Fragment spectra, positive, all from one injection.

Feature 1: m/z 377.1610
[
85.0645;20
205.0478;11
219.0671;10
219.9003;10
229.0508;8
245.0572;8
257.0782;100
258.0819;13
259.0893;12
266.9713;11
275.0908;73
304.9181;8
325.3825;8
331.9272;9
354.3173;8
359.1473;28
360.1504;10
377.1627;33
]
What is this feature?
Best ion formula, uncertain: C20H25O7+. Retention 382 s.
Assigned peaks: 85.0645 C5H9O+; 205.0478 C11H9O4+; 229.0508 C13H9O4+; 245.0572 C17H9O2+; 257.0782 C15H13O4+; 275.0908 C15H15O5+; 359.1473 C20H23O6+ loss of H2O; 377.1627 C20H25O7+ precursor

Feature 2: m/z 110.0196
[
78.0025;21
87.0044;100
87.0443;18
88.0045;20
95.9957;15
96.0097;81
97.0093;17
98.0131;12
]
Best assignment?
Probably not a sample metabolite as such: magnesium adduct ion, MgC2H7O2Na+. This scan alone may not settle the call. Retention 390 s.

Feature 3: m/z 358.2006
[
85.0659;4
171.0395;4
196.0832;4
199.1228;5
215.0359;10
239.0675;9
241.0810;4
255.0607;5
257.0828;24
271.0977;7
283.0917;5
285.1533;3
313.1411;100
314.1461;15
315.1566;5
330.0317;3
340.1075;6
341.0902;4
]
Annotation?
Best ion formula, uncertain: C21H28NO4+. This scan alone may not settle the call. Retention 405 s.
Assigned peaks: 257.0828 C15H13O4+; 271.0977 C16H15O4+ loss of C5H13N; 313.1411 C19H21O4+ loss of C2H7N; 315.1566 C19H23O4+ loss of C2H5N

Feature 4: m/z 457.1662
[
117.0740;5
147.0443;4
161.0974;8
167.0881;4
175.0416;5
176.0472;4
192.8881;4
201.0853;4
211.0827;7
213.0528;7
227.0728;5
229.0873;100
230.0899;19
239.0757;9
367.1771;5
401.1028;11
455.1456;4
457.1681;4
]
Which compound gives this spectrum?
Possibly a dimer of the ion at 229.0873. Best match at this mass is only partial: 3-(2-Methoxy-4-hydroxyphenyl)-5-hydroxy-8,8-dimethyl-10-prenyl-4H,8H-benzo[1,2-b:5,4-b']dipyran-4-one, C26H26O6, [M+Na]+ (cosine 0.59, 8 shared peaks). No confident formula. Neutral losses: C4H8 to 401.1028. Retention 420 s.

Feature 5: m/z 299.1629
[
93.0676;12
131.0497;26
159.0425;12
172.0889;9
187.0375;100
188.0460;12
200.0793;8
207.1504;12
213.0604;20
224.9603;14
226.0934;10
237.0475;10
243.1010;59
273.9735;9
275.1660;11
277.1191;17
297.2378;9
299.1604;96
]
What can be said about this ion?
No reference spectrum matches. Tentative formulas, best first: C19H23O3+, score 0.64. The first would be C19H22O3 as [M+H]+. If C19H23O3+: main product ions: 243.1010 C15H15O3+, 187.0375 C11H7O3+, 159.0425 C10H7O2+, 131.0497 C9H7O+. Neutral losses: C4H8 to 243.1010. Retention 435 s.

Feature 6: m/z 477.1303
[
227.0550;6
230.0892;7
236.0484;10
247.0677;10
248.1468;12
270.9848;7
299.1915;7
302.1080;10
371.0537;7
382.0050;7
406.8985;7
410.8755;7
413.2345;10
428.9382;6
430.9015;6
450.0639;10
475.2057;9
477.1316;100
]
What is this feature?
Best ion formula, uncertain: C28H22NaO6+. Another ion of the same compound would help confirm this. Retention 447 s.

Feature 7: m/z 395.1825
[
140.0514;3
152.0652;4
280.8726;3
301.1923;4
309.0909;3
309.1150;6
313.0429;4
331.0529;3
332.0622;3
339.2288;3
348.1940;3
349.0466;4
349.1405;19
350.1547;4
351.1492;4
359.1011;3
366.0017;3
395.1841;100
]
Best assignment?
Best ion formula, uncertain: C22H28NaO5+. Another ion of the same compound would help confirm this. Retention 457 s.

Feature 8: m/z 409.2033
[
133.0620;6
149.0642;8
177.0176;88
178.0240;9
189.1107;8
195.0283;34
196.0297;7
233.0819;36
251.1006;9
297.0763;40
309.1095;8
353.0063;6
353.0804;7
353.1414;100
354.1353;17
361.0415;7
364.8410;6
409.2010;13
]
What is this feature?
Best ion formula, uncertain: C25H29O5+. This scan alone may not settle the call. Retention 473 s.
Assigned peaks: 177.0176 C9H5O4+; 189.1107 C9H17O4+; 195.0283 C9H7O5+; 233.0819 C13H13O4+; 297.0763 C17H13O5+; 309.1095 C19H17O4+; 409.2010 C25H29O5+ precursor

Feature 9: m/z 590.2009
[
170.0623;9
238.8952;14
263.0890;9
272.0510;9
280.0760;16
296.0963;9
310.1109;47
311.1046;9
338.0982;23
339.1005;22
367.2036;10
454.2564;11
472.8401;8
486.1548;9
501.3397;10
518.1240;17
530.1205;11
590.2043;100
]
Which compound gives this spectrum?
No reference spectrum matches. Tentative formulas, best first: C32H32NO10+, score 0.18. Retention 474 s.

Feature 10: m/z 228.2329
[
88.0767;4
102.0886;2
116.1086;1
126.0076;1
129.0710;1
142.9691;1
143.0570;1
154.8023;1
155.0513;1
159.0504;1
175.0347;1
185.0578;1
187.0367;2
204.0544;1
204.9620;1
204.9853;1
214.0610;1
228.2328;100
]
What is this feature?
Best ion formula, uncertain: C14H30NO+. This scan alone may not settle the call. Retention 476 s.

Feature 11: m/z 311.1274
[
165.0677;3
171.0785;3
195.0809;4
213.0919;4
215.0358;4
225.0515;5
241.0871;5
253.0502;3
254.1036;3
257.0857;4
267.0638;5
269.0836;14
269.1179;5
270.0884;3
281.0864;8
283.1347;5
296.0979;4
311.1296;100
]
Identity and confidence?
Best ion formula, uncertain: C19H19O4+. Retention 477 s.

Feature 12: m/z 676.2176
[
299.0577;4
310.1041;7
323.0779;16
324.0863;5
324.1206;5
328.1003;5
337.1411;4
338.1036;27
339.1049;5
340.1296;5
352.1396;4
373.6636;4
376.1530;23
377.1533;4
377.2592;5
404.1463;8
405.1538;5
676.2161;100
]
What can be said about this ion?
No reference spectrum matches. Tentative formulas, best first: C39H34NO10+, score 0.13. Retention 488 s.

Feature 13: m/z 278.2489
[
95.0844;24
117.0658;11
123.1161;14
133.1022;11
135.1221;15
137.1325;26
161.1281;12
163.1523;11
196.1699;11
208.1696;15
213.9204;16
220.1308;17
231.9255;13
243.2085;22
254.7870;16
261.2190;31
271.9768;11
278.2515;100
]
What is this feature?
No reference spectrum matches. Tentative formulas, best first: C18H32NO+, score 0.62. The first would be C18H31NO as [M+H]+. If C18H32NO+: fragment formulas: 261.2190 C18H29O+, 243.2085 C18H27+, 208.1696 C13H22NO+, 196.1699 C12H22NO+, 137.1325 C10H17+, 133.1022 C10H13+, 123.1161 C9H15+, 95.0844 C7H11+. Retention 493 s.

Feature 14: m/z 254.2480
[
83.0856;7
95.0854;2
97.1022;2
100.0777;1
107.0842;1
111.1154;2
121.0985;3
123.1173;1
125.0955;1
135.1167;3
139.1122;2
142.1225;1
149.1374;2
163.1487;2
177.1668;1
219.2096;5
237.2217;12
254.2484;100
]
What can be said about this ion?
A weak lead: FA 16:1 amide, C16H31NO, [M+H]+. Retention 497 s.
Assigned peaks: 83.0856 C6H11+; 95.0854 C7H11+; 97.1022 C7H13+; 107.0842 C8H11+; 111.1154 C8H15+; 123.1173 C9H15+; 125.0955 C8H13O+; 135.1167 C10H15+; 139.1122 C9H15O+; 142.1225 C8H16NO+; 219.2096 C16H27+ loss of H2O + NH3; 237.2217 C16H29O+ loss of NH3; 254.2484 C16H32NO+ precursor

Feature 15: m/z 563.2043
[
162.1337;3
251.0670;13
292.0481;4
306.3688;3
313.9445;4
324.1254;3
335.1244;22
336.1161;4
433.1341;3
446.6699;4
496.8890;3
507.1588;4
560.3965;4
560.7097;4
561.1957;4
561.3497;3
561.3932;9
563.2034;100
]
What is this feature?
Composition C33H32NaO7+; not identified further. Another ion of the same compound would help confirm this. Retention 505 s.

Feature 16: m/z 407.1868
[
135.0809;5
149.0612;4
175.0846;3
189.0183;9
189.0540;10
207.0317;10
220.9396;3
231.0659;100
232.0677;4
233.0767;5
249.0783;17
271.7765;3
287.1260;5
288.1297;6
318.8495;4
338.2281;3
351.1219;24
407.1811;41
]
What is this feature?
C25H27O5+; most likely C25H26O5 as [M+H]+. No structure assigned. This scan alone may not settle the call. Retention 516 s.
Ranked candidates for C25H26O5 [M+H]+: 6% Erythrisenegalone, CC(C)=CCc1c(O)c2c(c3c1OC(C)(C)C=C3)OC(c1ccc(O)cc1)CC2=O; 4% Xanthohumol E, CC(C)=CCc1c(O)c2c(c(C(=O)C=Cc3ccc(O)cc3)c1O)OC(C)(C)C=C2; 3% CC(C)=CCc1c(O)c(C(=O)C=Cc2ccc(O)cc2)c(O)c2c1OC(C)(C)C=C2; 87% other
Assigned peaks: 135.0809 C9H11O+; 189.0540 C11H9O3+; 231.0659 C13H11O4+; 287.1260 C17H19O4+; 351.1219 C21H19O5+ loss of C4H8; 407.1811 C25H27O5+ precursor

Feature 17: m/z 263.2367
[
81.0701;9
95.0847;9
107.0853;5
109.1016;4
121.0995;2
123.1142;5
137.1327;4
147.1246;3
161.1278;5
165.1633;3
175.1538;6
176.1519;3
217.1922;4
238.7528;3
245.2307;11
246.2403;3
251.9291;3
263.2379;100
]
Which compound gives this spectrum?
Composition C18H31O+; not identified further. Retention 528 s.

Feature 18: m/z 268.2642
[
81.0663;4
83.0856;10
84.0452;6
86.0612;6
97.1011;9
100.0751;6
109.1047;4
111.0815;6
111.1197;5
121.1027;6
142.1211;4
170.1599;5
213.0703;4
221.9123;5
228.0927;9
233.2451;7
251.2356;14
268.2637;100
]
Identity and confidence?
Best ion formula, uncertain: C17H34NO+. Retention 530 s.

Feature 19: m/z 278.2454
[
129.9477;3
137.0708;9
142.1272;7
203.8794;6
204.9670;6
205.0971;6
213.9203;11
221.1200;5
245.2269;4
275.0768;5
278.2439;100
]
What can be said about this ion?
Best ion formula, uncertain: C16H33NNaO+. Another ion of the same compound would help confirm this. Retention 546 s.

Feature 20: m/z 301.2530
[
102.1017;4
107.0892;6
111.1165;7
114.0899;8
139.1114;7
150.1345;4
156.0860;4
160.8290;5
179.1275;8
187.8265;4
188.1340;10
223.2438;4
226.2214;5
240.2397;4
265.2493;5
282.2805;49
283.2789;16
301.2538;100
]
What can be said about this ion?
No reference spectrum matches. No confident formula. Neutral losses: C2H5NO2 to 226.2214. Fragments with one fitting formula: 111.1165 C8H15+. Retention 563 s.

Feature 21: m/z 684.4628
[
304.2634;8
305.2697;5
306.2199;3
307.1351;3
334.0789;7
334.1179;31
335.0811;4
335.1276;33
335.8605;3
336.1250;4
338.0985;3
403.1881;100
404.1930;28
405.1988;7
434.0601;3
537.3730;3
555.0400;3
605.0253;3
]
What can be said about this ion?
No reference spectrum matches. Tentative formulas, best first: C37H67NO8P+, score 0.10. Retention 566 s.

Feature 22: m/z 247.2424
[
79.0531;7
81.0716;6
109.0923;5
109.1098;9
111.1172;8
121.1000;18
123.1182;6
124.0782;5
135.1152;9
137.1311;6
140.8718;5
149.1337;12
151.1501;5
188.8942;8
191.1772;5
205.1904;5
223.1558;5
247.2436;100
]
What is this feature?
Best ion formula, uncertain: C18H31+. Retention 572 s.
Assigned peaks: 79.0531 C6H7+; 111.1172 C8H15+; 121.1000 C9H13+; 123.1182 C9H15+; 135.1152 C10H15+; 137.1311 C10H17+; 149.1337 C11H17+ loss of C7H14; 247.2436 C18H31+ precursor

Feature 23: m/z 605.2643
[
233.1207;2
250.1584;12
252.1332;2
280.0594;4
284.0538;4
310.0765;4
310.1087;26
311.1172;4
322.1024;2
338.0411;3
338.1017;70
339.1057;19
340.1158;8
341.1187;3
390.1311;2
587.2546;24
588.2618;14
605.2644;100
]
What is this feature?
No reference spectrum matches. Tentative formulas, best first: C29H41N4O8S+, score 0.08. Neutral losses: H2O to 587.2546. Retention 579 s.

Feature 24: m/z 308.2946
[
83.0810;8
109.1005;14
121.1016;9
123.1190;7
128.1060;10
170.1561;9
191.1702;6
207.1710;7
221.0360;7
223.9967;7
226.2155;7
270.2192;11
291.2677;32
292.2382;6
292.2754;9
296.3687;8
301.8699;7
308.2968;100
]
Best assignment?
A weak lead: FA 20:2 amide, C20H37NO, [M+H]+. Retention 581 s.

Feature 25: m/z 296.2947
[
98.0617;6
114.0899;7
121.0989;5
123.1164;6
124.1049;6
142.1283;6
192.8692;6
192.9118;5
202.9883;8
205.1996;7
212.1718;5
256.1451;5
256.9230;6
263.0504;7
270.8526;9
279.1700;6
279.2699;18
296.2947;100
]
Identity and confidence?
Best ion formula, uncertain: C19H38NO+. Retention 594 s.

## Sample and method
Organism: Citrus sinensis
Instrument: maXis 4G
Preparation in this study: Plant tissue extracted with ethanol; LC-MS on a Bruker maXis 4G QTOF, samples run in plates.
Hlb disease rating: 4
Genotype: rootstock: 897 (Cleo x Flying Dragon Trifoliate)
Material: Roots
Strain: Ruby Red
Health: Sick
Dataset: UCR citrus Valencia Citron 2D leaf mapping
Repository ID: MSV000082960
